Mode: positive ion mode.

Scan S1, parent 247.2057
247.2054: 1.000 [C17H27O+ (precursor)] / 124.0869: 0.174 / 95.0854: 0.127 [C7H11+] / 107.0855: 0.057 [C8H11+] / 81.0699: 0.055 [C6H9+] /
177.1271: 0.054 [C12H17O+ (C5H10 lost)] / 67.0548: 0.051 [C5H7+] / 121.1011: 0.049 [C9H13+] / 109.1012: 0.049 [C8H13+] / 229.1957: 0.040 [C17H25+ (H2O lost)] /
135.1168: 0.040 [C10H15+] / 145.1014: 0.040 [C11H13+] / 131.0863: 0.039 [C10H11+] / 165.1271: 0.037 [C11H17O+ (C6H10 lost)] / 119.0858: 0.034 [C9H11+] /
204.8188: 0.032 / 147.1277: 0.031 / 79.0544: 0.031 [C6H7+]
Result: Ion formula C17H27O+; adduct and structure open. Estimated probability 1.00. tR 6.1 min.

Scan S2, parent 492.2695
333.1807: 1.000 [C18H25N2O4+] / 174.0914: 0.205 [C11H12NO+] / 58.0656: 0.194 [C3H8N+] / 86.0965: 0.191 [C5H12N+] / 287.1756: 0.181 [C17H23N2O2+] /
289.1542: 0.153 [C16H21N2O3+] / 243.1485: 0.147 [C15H19N2O+] / 169.1334: 0.136 [C9H17N2O+] / 153.0912: 0.118 [C9H13O2+] / 91.0542: 0.110 [C7H7+] /
492.2654: 0.099 [C25H38N3O7+ (precursor)] / 158.1174: 0.097 [C8H16NO2+] / 334.1823: 0.089 / 132.1019: 0.077 [C6H14NO2+] / 379.1615: 0.040 /
130.0647: 0.036 / 259.1801: 0.035 / 202.0852: 0.033 / 315.1702: 0.032 / 112.1122: 0.031 /
69.0702: 0.026 / 215.1383: 0.026
Result: Best ion formula, uncertain: C25H38N3O7+. Estimated probability 0.52. tR 5.4 min.

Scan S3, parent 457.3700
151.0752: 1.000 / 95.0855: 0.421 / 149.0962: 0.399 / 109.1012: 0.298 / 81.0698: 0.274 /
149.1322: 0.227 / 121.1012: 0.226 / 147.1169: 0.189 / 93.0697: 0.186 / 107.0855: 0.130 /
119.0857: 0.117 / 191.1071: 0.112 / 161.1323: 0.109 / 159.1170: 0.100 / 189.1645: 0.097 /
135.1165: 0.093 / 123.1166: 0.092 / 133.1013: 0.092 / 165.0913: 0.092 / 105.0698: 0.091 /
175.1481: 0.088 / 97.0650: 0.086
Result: Ranked ion formulas (unconfirmed): C27H53O3S+ (score 0.50, explains 96%). Top candidate: [M+H]+ of C27H52O3S. If C27H53O3S+: main product ions: 189.1645 C14H21+, 175.1481 C13H19+, 165.0913 C10H13O2+, 161.1323 C12H17+, 159.1170 C12H15+, 151.0752 C9H11O2+, 149.1322 C11H17+, 149.0962 C10H13O+, 147.1169 C11H15+, 135.1165 C10H15+, 133.1013 C10H13+, 123.1166 C9H15+, 121.1012 C9H13+, 119.0857 C9H11+, 109.1012 C8H13+, 107.0855 C8H11+, 105.0698 C8H9+, 97.0650 C6H9O+, 95.0855 C7H11+, 93.0697 C7H9+, 81.0698 C6H9+. tR 5.6 min.

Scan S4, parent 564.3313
146.0601: 1.000 [C9H8NO+] / 192.0655: 0.727 [C10H10NO3+] / 174.0551: 0.534 [C10H8NO2+] / 386.6626: 0.056 / 236.9209: 0.044
Result: C34H46NO6+; most likely C34H45NO6 as [M+H]+. No structure assigned. Class: Steroids and steroid derivatives. This scan alone may not settle the call. Estimated probability 0.86. tR 5.5 min.
Ranked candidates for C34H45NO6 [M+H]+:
CC(CCC(=O)O)C1CCC2C3C(=O)CC4CC(OC(=O)CC5C(=O)Nc6ccccc65)CCC4(C)C3CCC12C (in silico), p=12%
CC(CCC(=O)O)C1CCC2C3CCC4CC(OC(=O)CC5C(=O)Nc6ccccc65)CCC4(C)C3CC(=O)C12C (in silico), p=4%
not listed, p=84%

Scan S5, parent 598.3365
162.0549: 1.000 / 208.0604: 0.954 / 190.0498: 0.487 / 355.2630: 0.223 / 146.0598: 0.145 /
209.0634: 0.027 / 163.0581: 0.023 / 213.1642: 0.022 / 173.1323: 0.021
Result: Ranked ion formulas (unconfirmed): C34H48NO8+ (score 0.85, explains 88%). If C34H48NO8+: fragment formulas: 355.2630 C24H35O2+, 208.0604 C10H10NO4+, 190.0498 C10H8NO3+, 162.0549 C9H8NO2+, 146.0598 C9H8NO+. tR 5.6 min.

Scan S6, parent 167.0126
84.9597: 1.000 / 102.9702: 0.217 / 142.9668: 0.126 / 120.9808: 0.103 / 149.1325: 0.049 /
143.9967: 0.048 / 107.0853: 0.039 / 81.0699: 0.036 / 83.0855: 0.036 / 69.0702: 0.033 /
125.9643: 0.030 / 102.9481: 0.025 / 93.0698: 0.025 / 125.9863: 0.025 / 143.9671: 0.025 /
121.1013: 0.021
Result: Reads as inorganic or metal-containing ion. Estimated probability 0.80. tR 5.7 min.

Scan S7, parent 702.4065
333.1805: 1.000 [C18H25N2O4+] / 287.1747: 0.161 [C17H23N2O2+] / 86.0965: 0.141 [C5H12N+] / 116.0706: 0.107 [C5H10NO2+] / 158.1176: 0.060 [C8H16NO2+] /
474.2606: 0.055 [C25H36N3O6+] / 334.1838: 0.054 / 229.1546: 0.048 [C11H21N2O3+] / 58.0656: 0.044 [C3H8N+] / 259.1801: 0.042 [C16H23N2O+] /
243.1489: 0.038 / 169.1331: 0.031 / 174.0914: 0.026
Result: C36H56N5O9+; most likely C36H55N5O9 as [M+H]+. No structure assigned. This scan alone may not settle the call. Estimated probability 0.71. tR 5.5 min.

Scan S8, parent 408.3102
355.2631: 1.000 [C24H35O2+ (2 H2O + NH3 lost)] / 337.2522: 0.427 [C24H33O+ (H9NO3 lost)] / 373.2736: 0.324 [C24H37O3+ (H2O + NH3 lost)] / 356.2663: 0.115 / 319.2420: 0.102 [C24H31+ (H11NO4 lost)] /
213.1638: 0.076 [C16H21+] / 338.2561: 0.051 / 374.2778: 0.047 / 147.1168: 0.046 [C11H15+] / 408.3100: 0.046 [C24H42NO4+ (precursor)] /
159.1167: 0.046 [C12H15+] / 135.1169: 0.042 [C10H15+] / 121.1012: 0.040 [C9H13+] / 107.0852: 0.040 [C8H11+] / 285.2205: 0.039 /
133.1010: 0.039 / 243.2109: 0.037 / 199.1482: 0.033 / 161.1323: 0.033 / 227.1787: 0.033 /
95.0852: 0.031 / 241.1596: 0.030
Result: [M+NH4]+ of C24H38O4; a weak lead is 7alpha-hydroxy-3-oxo-5beta-cholan-24-oate, CC(CCC(=O)O)C1CCC2C3C(O)CC4CC(=O)CCC4(C)C3CCC12C or something close to it. Class: Steroids and steroid derivatives. Estimated probability 0.68. tR 5.8 min.
Ranked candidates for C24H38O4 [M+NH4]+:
Apocholic acid, CC(CCC(=O)O)C1CCC2=C3CCC4CC(O)CCC4(C)C3CC(O)C21C, p=30%
7alpha-hydroxy-3-oxo-5beta-cholan-24-oate, CC(CCC(=O)O)C1CCC2C3C(O)CC4CC(=O)CCC4(C)C3CCC12C, p=12%
not listed, p=58%

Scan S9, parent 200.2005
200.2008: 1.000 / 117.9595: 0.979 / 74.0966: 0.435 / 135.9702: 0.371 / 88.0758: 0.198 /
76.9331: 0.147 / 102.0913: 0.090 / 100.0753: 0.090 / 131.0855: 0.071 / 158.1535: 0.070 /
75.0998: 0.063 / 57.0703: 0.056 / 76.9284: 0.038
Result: C12H26NO+; most likely C12H25NO as [M+H]+. No structure assigned. tR 6.0 min.

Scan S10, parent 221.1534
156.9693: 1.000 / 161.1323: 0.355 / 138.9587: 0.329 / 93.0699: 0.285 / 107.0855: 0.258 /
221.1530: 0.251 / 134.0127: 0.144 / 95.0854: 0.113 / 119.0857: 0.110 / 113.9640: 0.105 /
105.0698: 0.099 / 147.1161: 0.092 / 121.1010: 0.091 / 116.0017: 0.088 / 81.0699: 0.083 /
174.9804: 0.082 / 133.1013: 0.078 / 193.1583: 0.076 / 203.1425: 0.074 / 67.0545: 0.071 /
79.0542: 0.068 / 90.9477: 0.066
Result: C14H21O2+; most likely C14H20O2 as [M+H]+. No structure assigned. Much of the strong signal is not assigned to this ion. tR 6.0 min.

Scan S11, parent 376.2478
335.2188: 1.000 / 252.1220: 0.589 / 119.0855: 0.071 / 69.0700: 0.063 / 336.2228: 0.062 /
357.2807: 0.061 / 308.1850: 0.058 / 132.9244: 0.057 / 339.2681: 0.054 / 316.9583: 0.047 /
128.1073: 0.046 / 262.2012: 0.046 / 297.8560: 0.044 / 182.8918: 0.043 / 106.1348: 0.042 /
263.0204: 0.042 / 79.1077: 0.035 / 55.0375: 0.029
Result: Ion formula C22H34NO4+; adduct and structure open. This scan alone may not settle the call. tR 5.7 min.

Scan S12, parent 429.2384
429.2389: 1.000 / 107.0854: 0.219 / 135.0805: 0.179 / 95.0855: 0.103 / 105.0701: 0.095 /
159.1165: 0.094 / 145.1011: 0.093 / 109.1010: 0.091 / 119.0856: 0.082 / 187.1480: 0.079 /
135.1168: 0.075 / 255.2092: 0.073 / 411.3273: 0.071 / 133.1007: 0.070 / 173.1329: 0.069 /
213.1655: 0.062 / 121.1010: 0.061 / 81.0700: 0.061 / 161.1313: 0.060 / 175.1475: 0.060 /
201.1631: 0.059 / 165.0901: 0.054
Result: Fragments with one fitting formula: 173.1329 C13H17+, 159.1165 C12H15+, 145.1011 C11H13+, 135.1168 C10H15+, 135.0805 C9H11O+, 133.1007 C10H13+, 121.1010 C9H13+, 119.0856 C9H11+, 109.1010 C8H13+, 107.0854 C8H11+, 105.0701 C8H9+, 95.0855 C7H11+, 81.0700 C6H9+. Ranked ion formulas (unconfirmed): C24H33N2O5+ (score 0.31, explains 82%); C22H38O6P+ (score 0.16, explains 82%). tR 5.4 min.

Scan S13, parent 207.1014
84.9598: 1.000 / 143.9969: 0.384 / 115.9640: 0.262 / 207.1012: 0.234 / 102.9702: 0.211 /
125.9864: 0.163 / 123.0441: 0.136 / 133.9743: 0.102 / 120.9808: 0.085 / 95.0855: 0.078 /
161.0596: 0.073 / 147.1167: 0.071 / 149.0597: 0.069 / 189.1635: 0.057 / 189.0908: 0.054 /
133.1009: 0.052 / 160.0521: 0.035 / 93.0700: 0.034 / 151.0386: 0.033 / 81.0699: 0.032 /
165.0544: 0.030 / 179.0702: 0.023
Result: Ion formula C12H15O3+; adduct and structure open. Much of the strong signal is not assigned to this ion. tR 6.0 min.

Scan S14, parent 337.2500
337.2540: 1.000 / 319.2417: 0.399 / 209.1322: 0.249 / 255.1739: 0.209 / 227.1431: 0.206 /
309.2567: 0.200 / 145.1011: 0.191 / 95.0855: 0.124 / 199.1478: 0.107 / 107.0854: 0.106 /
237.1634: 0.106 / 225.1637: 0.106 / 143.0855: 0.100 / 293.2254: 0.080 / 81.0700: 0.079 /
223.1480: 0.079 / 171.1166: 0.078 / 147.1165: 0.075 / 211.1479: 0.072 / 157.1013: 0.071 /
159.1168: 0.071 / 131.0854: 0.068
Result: Fragments with one fitting formula: 171.1166 C13H15+, 159.1168 C12H15+, 157.1013 C12H13+, 147.1165 C11H15+, 145.1011 C11H13+, 143.0855 C11H11+, 131.0854 C10H11+, 107.0854 C8H11+, 95.0855 C7H11+, 81.0700 C6H9+. tR 5.4 min.

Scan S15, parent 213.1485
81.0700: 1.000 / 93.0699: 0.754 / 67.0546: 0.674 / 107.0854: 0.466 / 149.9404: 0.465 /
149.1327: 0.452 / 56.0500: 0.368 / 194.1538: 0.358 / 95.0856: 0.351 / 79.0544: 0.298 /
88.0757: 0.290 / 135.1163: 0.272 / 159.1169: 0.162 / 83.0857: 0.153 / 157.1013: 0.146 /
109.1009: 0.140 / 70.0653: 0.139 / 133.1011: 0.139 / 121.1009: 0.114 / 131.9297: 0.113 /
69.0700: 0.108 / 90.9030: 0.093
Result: Losses from the precursor: 3 H2O to 159.1169, CH2O2 + H2O to 149.1327. Fragments with one fitting formula: 149.1327 C11H17+, 135.1163 C10H15+, 121.1009 C9H13+, 109.1009 C8H13+, 107.0854 C8H11+, 95.0856 C7H11+, 93.0699 C7H9+, 83.0857 C6H11+, 81.0700 C6H9+, 79.0544 C6H7+, 69.0700 C5H9+, 67.0546 C5H7+. tR 5.7 min.

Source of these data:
Sample origin: Homo sapiens
Instrument: Q Exactive
Study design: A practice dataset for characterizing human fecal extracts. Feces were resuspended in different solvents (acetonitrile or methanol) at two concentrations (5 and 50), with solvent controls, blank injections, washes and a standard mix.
Preparation in this study: Fecal samples resuspended in 5 or 50 percent ACN or MeOH; Q Exactive LC-MS/MS.
This injection: material: feces; extract: 5% methanol
Title: Fecal characterization test dataset
Repository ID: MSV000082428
